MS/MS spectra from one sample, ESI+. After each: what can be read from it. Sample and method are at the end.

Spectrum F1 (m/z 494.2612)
70.0655[47][C4H8N+] 72.0812[43][C4H10N+] 74.0604[24][C3H8NO+] 86.0967[92][C5H12N+] 87.0555[39][C3H7N2O+] 120.0809[76] 136.0759[57][C8H10NO+] 166.0865[22][C9H12NO2+] 173.1288[29][C8H17N2O2+] 212.0920[26][C10H14NO4+] 221.1289[100][C12H17N2O2+] 229.1187[35][C10H17N2O4+] 246.1451[51][C10H20N3O4+] 249.1236[26][C13H17N2O3+]
Interpretation: Likely formula C23H35N5O7 ([M+H]+, ion C23H36N5O7+). Likely class: Polypeptides. This scan alone may not settle the call. Estimated probability 0.89. RT 154 s.

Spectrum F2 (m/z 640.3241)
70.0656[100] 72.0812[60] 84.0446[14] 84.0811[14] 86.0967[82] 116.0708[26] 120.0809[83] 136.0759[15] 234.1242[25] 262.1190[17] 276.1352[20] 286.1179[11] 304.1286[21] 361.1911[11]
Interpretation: By mass alone: 136.0759 C8H10NO+, 116.0708 C5H10NO2+, 86.0967 C5H12N+, 84.0811 C5H10N+, 84.0446 C4H6NO+, 72.0812 C4H10N+, 70.0656 C4H8N+. No formula scored well. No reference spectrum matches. RT 154 s.

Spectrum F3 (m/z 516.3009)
70.0656[66][C4H8N+] 72.0812[61][C4H10N+] 86.0967[100][C5H12N+] 141.1023[14][C7H13N2O+] 143.1181[14][C7H15N2O+] 159.0918[9][C10H11N2+] 169.0974[22][C8H13N2O2+] 171.1135[16][C8H15N2O2+] 187.1443[15][C9H19N2O2+] 201.1237[15][C9H17N2O3+] 215.1395[12][C10H19N2O3+] 245.1862[10][C12H25N2O3+] 300.1917[12][C14H26N3O4+] 301.1949[17]
Interpretation: Likely formula C23H41N5O8 ([M+H]+, ion C23H42N5O8+). Estimated probability 0.88. RT 155 s.

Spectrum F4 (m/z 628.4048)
70.0656[71][C4H8N+] 72.0812[88][C4H10N+] 86.0966[100][C5H12N+] 101.0712[18][C4H9N2O+] 118.0864[21][C5H12NO2+] 157.1339[39][C8H17N2O+] 185.1287[50][C9H17N2O2+] 199.1806[21][C11H23N2O+] 200.1395[14][C9H18N3O2+] 227.1758[14][C12H23N2O2+] 228.1348[44][C10H18N3O3+] 229.1553[46][C11H21N2O3+] 284.1967[18][C14H26N3O3+] 327.2028[17]
Interpretation: Likely formula C29H53N7O8 ([M+H]+, ion C29H54N7O8+). Likely class: Carboxylic acids and derivatives. This scan alone may not settle the call. Estimated probability 0.88. RT 155 s.

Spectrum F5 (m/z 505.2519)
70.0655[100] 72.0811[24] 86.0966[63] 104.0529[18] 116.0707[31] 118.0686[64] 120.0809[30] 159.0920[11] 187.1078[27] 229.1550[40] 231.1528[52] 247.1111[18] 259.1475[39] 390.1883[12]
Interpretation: By mass alone: 159.0920 C10H11N2+, 116.0707 C5H10NO2+, 86.0966 C5H12N+, 72.0811 C4H10N+, 70.0655 C4H8N+. Ranked ion formulas (unconfirmed): C30H37N2O3S+ (score 0.09, explains 95%). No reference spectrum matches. RT 157 s.

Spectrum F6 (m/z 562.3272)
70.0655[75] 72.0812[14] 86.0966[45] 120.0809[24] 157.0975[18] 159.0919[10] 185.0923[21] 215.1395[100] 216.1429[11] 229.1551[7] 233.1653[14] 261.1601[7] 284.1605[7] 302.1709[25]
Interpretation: By mass alone: 159.0919 C10H11N2+, 157.0975 C7H13N2O2+, 86.0966 C5H12N+, 72.0812 C4H10N+, 70.0655 C4H8N+. Ranked ion formulas (unconfirmed): C33H44N3O5+ (score 0.12, explains 96%). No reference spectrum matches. RT 157 s.

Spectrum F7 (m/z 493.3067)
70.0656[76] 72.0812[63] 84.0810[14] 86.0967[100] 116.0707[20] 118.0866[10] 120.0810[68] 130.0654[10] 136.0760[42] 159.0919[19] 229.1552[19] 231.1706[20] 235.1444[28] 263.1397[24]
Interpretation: By mass alone: 159.0919 C10H11N2+, 136.0760 C8H10NO+, 130.0654 C9H8N+, 118.0866 C5H12NO2+, 116.0707 C5H10NO2+, 86.0967 C5H12N+, 84.0810 C5H10N+, 72.0812 C4H10N+, 70.0656 C4H8N+. Ranked ion formulas (unconfirmed): C30H41N2O4+ (score 0.46, explains 91%). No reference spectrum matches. RT 158 s.

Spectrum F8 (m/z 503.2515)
70.0655[91][C4H8N+] 72.0812[62][C4H10N+] 84.0810[15][C5H10N+] 86.0966[100][C5H12N+] 114.1027[41][C5H12N3+] 116.0708[15][C5H10NO2+] 120.0809[30] 131.1294[17][C5H15N4+] 143.1181[18][C7H15N2O+] 159.0920[35][C10H11N2+] 171.1130[12][C8H15N2O2+] 187.1078[34][C8H15N2O3+] 229.1551[17][C11H21N2O3+] 503.2501[42][C25H35N4O7+ precursor]
Interpretation: Likely formula C25H34N4O7 ([M+H]+, ion C25H35N4O7+). This scan alone may not settle the call. Estimated probability 0.85. RT 158 s.

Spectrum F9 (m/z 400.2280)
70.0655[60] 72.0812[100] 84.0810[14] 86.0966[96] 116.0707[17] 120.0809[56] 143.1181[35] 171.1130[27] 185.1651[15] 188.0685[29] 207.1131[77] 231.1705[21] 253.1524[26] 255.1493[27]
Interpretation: By mass alone: 143.1181 C7H15N2O+, 116.0707 C5H10NO2+, 86.0966 C5H12N+, 84.0810 C5H10N+, 72.0812 C4H10N+, 70.0655 C4H8N+. No formula scored well. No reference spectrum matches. RT 159 s.

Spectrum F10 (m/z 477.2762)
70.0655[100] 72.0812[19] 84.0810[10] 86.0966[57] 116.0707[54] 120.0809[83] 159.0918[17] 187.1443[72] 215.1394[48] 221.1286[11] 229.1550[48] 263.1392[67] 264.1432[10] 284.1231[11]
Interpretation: By mass alone: 159.0918 C10H11N2+, 116.0707 C5H10NO2+, 86.0966 C5H12N+, 84.0810 C5H10N+, 72.0812 C4H10N+, 70.0655 C4H8N+. No formula scored well. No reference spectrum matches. RT 160 s.

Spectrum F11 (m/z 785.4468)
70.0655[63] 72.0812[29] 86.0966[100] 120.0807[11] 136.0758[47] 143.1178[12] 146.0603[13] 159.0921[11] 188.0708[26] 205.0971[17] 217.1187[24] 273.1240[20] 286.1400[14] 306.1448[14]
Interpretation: By mass alone: 159.0921 C10H11N2+, 86.0966 C5H12N+, 72.0812 C4H10N+, 70.0655 C4H8N+. No formula scored well. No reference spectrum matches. RT 160 s.

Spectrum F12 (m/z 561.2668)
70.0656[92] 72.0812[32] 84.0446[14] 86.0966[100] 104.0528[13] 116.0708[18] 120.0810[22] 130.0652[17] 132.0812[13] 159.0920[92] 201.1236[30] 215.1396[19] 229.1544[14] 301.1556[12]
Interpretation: By mass alone: 159.0920 C10H11N2+, 132.0812 C9H10N+, 130.0652 C9H8N+, 116.0708 C5H10NO2+, 86.0966 C5H12N+, 84.0446 C4H6NO+, 72.0812 C4H10N+, 70.0656 C4H8N+. Ranked ion formulas (unconfirmed): C25H41N2O12+ (score 0.28, explains 96%). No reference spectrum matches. RT 161 s.

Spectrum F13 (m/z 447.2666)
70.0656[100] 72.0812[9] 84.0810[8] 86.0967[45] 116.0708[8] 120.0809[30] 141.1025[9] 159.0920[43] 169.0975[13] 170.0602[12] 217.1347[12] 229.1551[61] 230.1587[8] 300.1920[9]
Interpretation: By mass alone: 169.0975 C8H13N2O2+, 159.0920 C10H11N2+, 141.1025 C7H13N2O+, 116.0708 C5H10NO2+, 86.0967 C5H12N+, 84.0810 C5H10N+, 72.0812 C4H10N+, 70.0656 C4H8N+. Ranked ion formulas (unconfirmed): C25H39N2O3S+ (score 0.17, explains 97%). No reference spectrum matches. RT 161 s.

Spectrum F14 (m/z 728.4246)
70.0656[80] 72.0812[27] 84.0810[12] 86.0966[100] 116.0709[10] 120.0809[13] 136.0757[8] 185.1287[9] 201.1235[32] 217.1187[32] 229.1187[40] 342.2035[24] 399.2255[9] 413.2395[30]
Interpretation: By mass alone: 116.0709 C5H10NO2+, 86.0966 C5H12N+, 84.0810 C5H10N+, 72.0812 C4H10N+, 70.0656 C4H8N+. No formula scored well. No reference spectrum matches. RT 162 s.

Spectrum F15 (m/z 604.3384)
70.0655[89][C4H8N+] 72.0812[28][C4H10N+] 84.0809[5][C5H10N+] 86.0966[36][C5H12N+] 116.0707[6][C5H10NO2+] 120.0809[38] 132.1021[15][C6H14NO2+] 159.0918[5][C10H11N2+] 181.0971[7][C9H13N2O2+] 209.0925[8][C10H13N2O3+] 219.1498[25][C13H19N2O+] 229.1550[100][C11H21N2O3+] 230.1584[10] 247.1446[16][C14H19N2O2+]
Interpretation: Likely formula C30H45N5O8 ([M+H]+, ion C30H46N5O8+). Likely class: Polypeptides. Estimated probability 0.89. RT 163 s.

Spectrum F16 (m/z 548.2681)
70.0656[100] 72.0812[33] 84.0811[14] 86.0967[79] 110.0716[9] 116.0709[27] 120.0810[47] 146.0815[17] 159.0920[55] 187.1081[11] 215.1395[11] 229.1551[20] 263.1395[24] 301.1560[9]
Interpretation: By mass alone: 159.0920 C10H11N2+, 146.0815 C6H12NO3+, 116.0709 C5H10NO2+, 86.0967 C5H12N+, 84.0811 C5H10N+, 72.0812 C4H10N+, 70.0656 C4H8N+. No formula scored well. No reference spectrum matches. RT 163 s.

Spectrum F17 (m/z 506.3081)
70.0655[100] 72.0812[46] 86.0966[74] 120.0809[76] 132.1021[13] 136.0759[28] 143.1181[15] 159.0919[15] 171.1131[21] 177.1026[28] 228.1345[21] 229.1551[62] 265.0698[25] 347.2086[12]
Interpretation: By mass alone: 159.0919 C10H11N2+, 136.0759 C8H10NO+, 132.1021 C6H14NO2+, 86.0966 C5H12N+, 72.0812 C4H10N+, 70.0655 C4H8N+. No formula scored well. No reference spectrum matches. RT 164 s.

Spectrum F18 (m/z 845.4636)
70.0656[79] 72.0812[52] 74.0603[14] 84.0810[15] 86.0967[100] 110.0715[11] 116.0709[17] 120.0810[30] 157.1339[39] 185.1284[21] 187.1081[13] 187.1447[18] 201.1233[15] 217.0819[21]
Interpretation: By mass alone: 157.1339 C8H17N2O+, 116.0709 C5H10NO2+, 110.0715 C5H8N3+, 86.0967 C5H12N+, 84.0810 C5H10N+, 74.0603 C3H8NO+, 72.0812 C4H10N+, 70.0656 C4H8N+. No formula scored well. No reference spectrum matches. RT 165 s.

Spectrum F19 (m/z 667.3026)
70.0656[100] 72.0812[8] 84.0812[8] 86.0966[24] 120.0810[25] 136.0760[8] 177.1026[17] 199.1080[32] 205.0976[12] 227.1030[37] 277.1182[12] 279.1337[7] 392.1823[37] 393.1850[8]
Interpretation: By mass alone: 136.0760 C8H10NO+, 86.0966 C5H12N+, 84.0812 C5H10N+, 72.0812 C4H10N+, 70.0656 C4H8N+. No formula scored well. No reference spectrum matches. RT 166 s.

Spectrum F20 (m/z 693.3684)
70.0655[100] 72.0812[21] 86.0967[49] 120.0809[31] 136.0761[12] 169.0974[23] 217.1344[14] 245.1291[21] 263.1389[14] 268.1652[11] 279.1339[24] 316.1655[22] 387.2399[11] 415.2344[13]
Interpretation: By mass alone: 136.0761 C8H10NO+, 86.0967 C5H12N+, 72.0812 C4H10N+, 70.0655 C4H8N+. No formula scored well. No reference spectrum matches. RT 166 s.

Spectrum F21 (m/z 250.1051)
59.0497[9][C3H7O+] 70.0655[2][C4H8N+] 72.0812[5][C4H10N+] 81.0339[10][C5H5O+] 81.0701[2][C6H9+] 84.0810[5][C5H10N+] 95.0857[2][C7H11+] 123.0805[4][C8H11O+] 136.0372[23][C5H7NNaO2+] 149.0710[2] 189.0543[2] 191.0704[4][C11H11O3+] 205.1347[11] 250.1053[100][C11H17NNaO4+ precursor]
Interpretation: Likely formula C11H17NO4 ([M+Na]+, ion C11H17NNaO4+). Estimated probability 0.90. RT 169 s.

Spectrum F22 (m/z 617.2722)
70.0656[100][C4H8N+] 72.0812[19][C4H10N+] 86.0967[36][C5H12N+] 120.0808[11] 125.0712[53][C6H9N2O+] 130.0653[10][C9H8N+] 159.0921[38][C10H11N2+] 171.1494[10][C9H19N2O+] 215.1396[30][C10H19N2O3+] 256.1441[33][C15H18N3O+] 284.1394[46][C16H18N3O2+] 285.1425[7] 317.1135[13] 334.1398[9][C16H20N3O5+]
Interpretation: Likely formula C32H36N6O7 ([M+H]+, ion C32H37N6O7+). Likely class: Polypeptides. Estimated probability 0.87. RT 170 s.
Possible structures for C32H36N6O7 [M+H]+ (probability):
  O=C(O)CCC(NC(=O)C(Cc1c[nH]c2ccccc12)NC(=O)C(Cc1c[nH]c2ccccc12)NC(=O)C1CCCN1)C(=O)O (in silico): 0.12
  NC(Cc1c[nH]c2ccccc12)C(=O)N1CCCC1C(=O)NC(Cc1c[nH]c2ccccc12)C(=O)NC(CCC(=O)O)C(=O)O (in silico): 0.03
  not listed: 0.85

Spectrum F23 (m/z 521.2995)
70.0656[25][C4H8N+] 72.0811[14][C4H10N+] 84.0810[11][C5H10N+] 86.0967[100][C5H12N+] 116.0706[7][C5H10NO2+] 120.0809[35] 136.0759[9][C8H10NO+] 166.0865[11][C9H12NO2+] 199.1808[21][C11H23N2O+] 227.1758[15][C12H23N2O2+] 231.1134[7][C13H15N2O2+] 233.1649[10][C14H21N2O+] 243.1339[12][C11H19N2O4+] 277.1180[18][C14H17N2O4+]
Interpretation: Likely formula C26H40N4O7 ([M+H]+, ion C26H41N4O7+). Estimated probability 0.90. RT 171 s.

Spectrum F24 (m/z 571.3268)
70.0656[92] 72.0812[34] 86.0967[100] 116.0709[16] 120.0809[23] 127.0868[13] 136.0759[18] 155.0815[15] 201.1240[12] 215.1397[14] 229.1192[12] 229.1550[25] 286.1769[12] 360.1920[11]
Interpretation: By mass alone: 136.0759 C8H10NO+, 127.0868 C6H11N2O+, 116.0709 C5H10NO2+, 86.0967 C5H12N+, 72.0812 C4H10N+, 70.0656 C4H8N+. No formula scored well. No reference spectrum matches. RT 171 s.

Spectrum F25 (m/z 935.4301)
70.0656[100][C4H8N+] 72.0813[9][C4H10N+] 86.0968[30][C5H12N+] 120.0816[10] 127.0868[17][C6H11N2O+] 130.0653[24][C9H8N+] 136.0760[79][C8H10NO+] 155.0823[20][C7H11N2O2+] 159.0920[68][C10H11N2+] 170.0600[10][C11H8NO+] 229.1553[98][C11H21N2O3+] 230.1580[11] 265.1185[25][C13H17N2O4+] 293.1138[17]
Interpretation: Best ion formula, uncertain: C44H59N10O13+. Estimated probability 0.71. RT 172 s.

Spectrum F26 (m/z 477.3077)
70.0656[38][C4H8N+] 72.0812[84][C4H10N+] 86.0966[66][C5H12N+] 115.0503[14][C4H7N2O2+] 120.0810[100] 132.0811[15][C9H10N+] 185.1651[18][C10H21N2O+] 187.0872[17][C11H11N2O+] 219.1499[36][C13H19N2O+] 231.1707[21][C11H23N2O3+] 246.1239[19][C13H16N3O2+] 247.1444[24][C14H19N2O2+] 265.1548[12][C14H21N2O3+] 274.1187[16][C14H16N3O3+]
Interpretation: Likely formula C25H40N4O5 ([M+H]+, ion C25H41N4O5+). Likely class: Polypeptides. Estimated probability 0.90. RT 173 s.

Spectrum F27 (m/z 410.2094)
70.0655[100][C4H8N+] 72.0811[9][C4H10N+] 84.0810[8][C5H10N+] 86.0966[19][C5H12N+] 120.0809[35] 132.0810[6][C9H10N+] 217.1344[11][C13H17N2O+] 245.1288[8][C14H17N2O2+] 250.1076[5][C13H16NO4+] 263.1390[41][C14H19N2O3+] 298.1249[10][C18H20NOS+] 369.0652[10] 387.0752[10] 410.2106[8][C20H32N3O4S+ precursor]
Interpretation: Best ion formula, uncertain: C20H32N3O4S+. This scan alone may not settle the call. Estimated probability 0.55. RT 174 s.

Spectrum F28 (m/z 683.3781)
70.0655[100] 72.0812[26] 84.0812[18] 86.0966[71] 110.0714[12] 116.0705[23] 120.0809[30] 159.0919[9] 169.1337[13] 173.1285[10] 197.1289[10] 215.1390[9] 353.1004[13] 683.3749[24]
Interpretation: By mass alone: 159.0919 C10H11N2+, 116.0705 C5H10NO2+, 110.0714 C5H8N3+, 86.0966 C5H12N+, 84.0812 C5H10N+, 72.0812 C4H10N+, 70.0655 C4H8N+. No formula scored well. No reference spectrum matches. RT 174 s.

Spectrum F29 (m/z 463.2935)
70.0655[53][C4H8N+] 72.0812[17][C4H10N+] 86.0966[100][C5H12N+] 99.0554[63][C4H7N2O+] 120.0809[27] 132.0809[37][C9H10N+] 157.1337[22][C8H17N2O+] 159.0919[31][C10H11N2+] 185.1288[17][C9H17N2O2+] 187.0868[83][C11H11N2O+] 188.0708[33][C11H10NO2+] 230.1289[43][C13H16N3O+] 258.1238[42][C14H16N3O2+] 279.1703[16][C15H23N2O3+]
Interpretation: Likely formula C24H38N4O5 ([M+H]+, ion C24H39N4O5+). Likely class: Polypeptides. This scan alone may not settle the call. Estimated probability 0.84. RT 175 s.

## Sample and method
Sample origin: Mus musculus
Mass spectrometer: QExactive
Study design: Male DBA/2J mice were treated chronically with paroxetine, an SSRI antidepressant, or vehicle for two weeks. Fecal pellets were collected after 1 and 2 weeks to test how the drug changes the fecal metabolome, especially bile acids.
Material: feces
Strain: DBA/2J
Time: 1 week
Project: Mouse Paroxetine administration
MassIVE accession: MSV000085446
